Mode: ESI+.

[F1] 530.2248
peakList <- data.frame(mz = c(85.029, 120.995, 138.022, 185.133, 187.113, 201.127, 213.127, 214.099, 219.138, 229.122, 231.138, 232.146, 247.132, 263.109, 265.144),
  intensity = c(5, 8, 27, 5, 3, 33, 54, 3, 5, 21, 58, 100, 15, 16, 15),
  assignment = c("C4H5O2+", NA, NA, "C14H17+", NA, "C14H17O+", "C15H17O+", NA, "C14H19O2+", "C15H17O2+", "C15H19O2+", "C15H20O2+•", "C15H19O3+", NA, "C15H21O4+"))
-> Best ion formula, uncertain: C24H36NO12+. This scan alone may not settle the call. tR 2.8 min.

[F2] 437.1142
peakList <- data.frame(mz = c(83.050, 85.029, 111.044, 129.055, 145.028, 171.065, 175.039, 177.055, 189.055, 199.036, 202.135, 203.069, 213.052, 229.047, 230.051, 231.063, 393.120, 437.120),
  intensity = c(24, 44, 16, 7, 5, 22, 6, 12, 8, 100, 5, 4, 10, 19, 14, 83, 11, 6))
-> Fragments with one fitting formula: 171.065 C8H11O4+, 129.055 C6H9O3+, 111.044 C6H7O2+, 85.029 C4H5O2+, 83.050 C5H7O+. tR 4.7 min.

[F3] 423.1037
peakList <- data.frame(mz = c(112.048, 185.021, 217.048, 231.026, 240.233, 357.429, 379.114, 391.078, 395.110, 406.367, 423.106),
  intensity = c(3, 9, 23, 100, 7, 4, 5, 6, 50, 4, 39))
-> Neutral losses: CO to 395.110. Tentative formulas, best first: C21H20NaO8+ (72% of fragment height). tR 4.6 min.

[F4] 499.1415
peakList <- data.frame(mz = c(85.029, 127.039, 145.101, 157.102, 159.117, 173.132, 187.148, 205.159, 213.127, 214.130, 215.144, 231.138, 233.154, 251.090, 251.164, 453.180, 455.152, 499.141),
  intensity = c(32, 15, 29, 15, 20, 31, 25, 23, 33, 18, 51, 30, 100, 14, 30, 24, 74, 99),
  assignment = c("C4H5O2+", "C6H7O3+", "C11H13+", "C12H13+", "C12H15+", "C13H17+", "C14H19+", "C14H21O+", "C15H17O+", NA, "C15H19O+", "C15H19O2+", "C15H21O2+", "C11H16NaO5+", "C15H23O3+", NA, "C19H28NaO11+ (CO2 lost)", "precursor"))
-> C20H28NaO13+; most likely C20H28O13 as [M+Na]+. No structure assigned. This scan alone may not settle the call. tR 3.5 min.

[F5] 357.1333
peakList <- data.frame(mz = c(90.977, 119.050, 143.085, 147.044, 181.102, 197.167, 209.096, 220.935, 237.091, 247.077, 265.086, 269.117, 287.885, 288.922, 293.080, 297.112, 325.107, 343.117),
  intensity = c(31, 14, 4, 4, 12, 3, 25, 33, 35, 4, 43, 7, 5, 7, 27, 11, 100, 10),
  assignment = c(NA, "C8H7O+", NA, "C9H7O2+", "C14H13+", NA, "C15H13O+", NA, "C16H13O2+", NA, "C17H13O3+ (C3H8O3 lost)", "C17H17O3+ (C3H4O3 lost)", NA, NA, "C18H13O4+ (C2H8O2 lost)", "C18H17O4+ (C2H4O2 lost)", "C19H17O5+ (CH4O lost)", "C19H19O6+ (CH2 lost)"))
-> C20H21O6+; most likely C20H20O6 as [M+H]+. No structure assigned. tR 4.6 min.

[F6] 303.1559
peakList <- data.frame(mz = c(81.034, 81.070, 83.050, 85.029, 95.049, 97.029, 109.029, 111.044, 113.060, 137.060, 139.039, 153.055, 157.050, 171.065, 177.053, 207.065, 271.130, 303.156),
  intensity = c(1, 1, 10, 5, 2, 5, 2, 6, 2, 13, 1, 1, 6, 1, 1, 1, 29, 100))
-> Neutral losses: CH4O to 271.130. Fragments with one fitting formula: 157.050 C7H9O4+, 137.060 C8H9O2+, 113.060 C6H9O2+, 111.044 C6H7O2+, 109.029 C6H5O2+, 97.029 C5H5O2+, 95.049 C6H7O+, 85.029 C4H5O2+. tR 3.8 min.

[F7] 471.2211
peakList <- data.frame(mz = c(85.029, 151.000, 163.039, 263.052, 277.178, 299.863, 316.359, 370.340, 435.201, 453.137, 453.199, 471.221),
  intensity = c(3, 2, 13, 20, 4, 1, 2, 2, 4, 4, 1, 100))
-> Neutral losses: 2 H2O to 435.201. Fragments with one fitting formula: 85.029 C4H5O2+. Tentative formulas, best first: C22H32N4NaO6+ (69% of fragment height). tR 2.9 min.

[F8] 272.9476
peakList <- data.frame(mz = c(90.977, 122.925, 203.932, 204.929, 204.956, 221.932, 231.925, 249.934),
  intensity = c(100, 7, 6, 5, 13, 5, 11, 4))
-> Likely inorganic or metal-containing ion. tR 0.6 min.

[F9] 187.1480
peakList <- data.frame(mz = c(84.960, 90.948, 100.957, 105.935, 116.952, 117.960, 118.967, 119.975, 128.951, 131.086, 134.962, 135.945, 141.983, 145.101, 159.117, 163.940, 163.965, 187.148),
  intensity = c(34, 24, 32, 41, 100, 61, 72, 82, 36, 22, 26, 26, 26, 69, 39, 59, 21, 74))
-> The ion is C14H19+. May be an in-source fragment. Some main peaks are unassigned, so the spectrum may be mixed. tR 4.9 min.

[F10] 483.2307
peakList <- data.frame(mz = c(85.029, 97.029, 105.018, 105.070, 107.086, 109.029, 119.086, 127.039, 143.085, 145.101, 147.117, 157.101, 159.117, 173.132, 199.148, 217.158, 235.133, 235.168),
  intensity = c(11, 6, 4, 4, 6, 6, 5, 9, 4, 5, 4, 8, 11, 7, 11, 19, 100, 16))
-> Fragments with one fitting formula: 173.132 C13H17+, 159.117 C12H15+, 157.101 C12H13+, 127.039 C6H7O3+, 109.029 C6H5O2+, 107.086 C8H11+, 97.029 C5H5O2+, 85.029 C4H5O2+. tR 3.6 min.

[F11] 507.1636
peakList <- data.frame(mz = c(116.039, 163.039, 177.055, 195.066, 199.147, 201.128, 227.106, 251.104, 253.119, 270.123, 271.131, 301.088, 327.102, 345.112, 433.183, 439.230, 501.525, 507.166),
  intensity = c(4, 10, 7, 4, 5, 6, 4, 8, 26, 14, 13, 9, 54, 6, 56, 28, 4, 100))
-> Neutral losses: C6H12O6 to 327.102. tR 3.5 min.

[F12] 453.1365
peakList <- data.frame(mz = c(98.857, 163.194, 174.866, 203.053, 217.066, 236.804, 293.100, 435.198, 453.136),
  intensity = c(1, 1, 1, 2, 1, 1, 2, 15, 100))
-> The ion is C19H26NaO11+. Another ion of the same compound would help confirm this. tR 3.0 min.

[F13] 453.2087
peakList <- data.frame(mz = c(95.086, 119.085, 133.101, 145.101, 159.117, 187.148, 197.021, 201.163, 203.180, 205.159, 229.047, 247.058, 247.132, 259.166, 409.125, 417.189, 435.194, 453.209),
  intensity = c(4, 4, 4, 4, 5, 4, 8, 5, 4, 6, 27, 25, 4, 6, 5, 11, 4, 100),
  assignment = c("C7H11+", "C9H11+", "C10H13+", "C11H13+", "C12H15+", "C14H19+", NA, "C15H21+", "C15H23+", "C14H21O+", NA, "C11H12NaO5+", "C15H19O3+", "C15H24NaO2+", NA, NA, NA, "precursor"))
-> Best ion formula, uncertain: C21H34NaO9+. tR 3.9 min.

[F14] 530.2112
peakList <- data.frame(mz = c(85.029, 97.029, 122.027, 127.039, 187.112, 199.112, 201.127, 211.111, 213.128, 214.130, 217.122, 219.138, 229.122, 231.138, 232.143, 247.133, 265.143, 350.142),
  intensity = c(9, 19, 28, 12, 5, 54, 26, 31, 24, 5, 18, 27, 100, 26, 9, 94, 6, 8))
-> Fragments with one fitting formula: 127.039 C6H7O3+, 97.029 C5H5O2+, 85.029 C4H5O2+. tR 3.0 min.

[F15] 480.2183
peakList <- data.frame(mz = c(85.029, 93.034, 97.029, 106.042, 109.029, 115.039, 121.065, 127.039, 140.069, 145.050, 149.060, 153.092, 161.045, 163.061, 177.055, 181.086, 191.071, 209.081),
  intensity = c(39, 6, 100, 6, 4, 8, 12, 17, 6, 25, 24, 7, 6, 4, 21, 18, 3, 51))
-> Fragments with one fitting formula: 145.050 C6H9O4+, 127.039 C6H7O3+, 121.065 C8H9O+, 115.039 C5H7O3+, 97.029 C5H5O2+, 85.029 C4H5O2+. tR 3.0 min.

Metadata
Source: Stachytarpheta cayennensis
Acquired on: Q Exactive
Run details: latitude and longitude as deposited: 21.62 N, 158.01 W; extract: methanol-water (4:1); material: plant; method: C18 reverse phase, positive mode, Q Exactive
Dataset: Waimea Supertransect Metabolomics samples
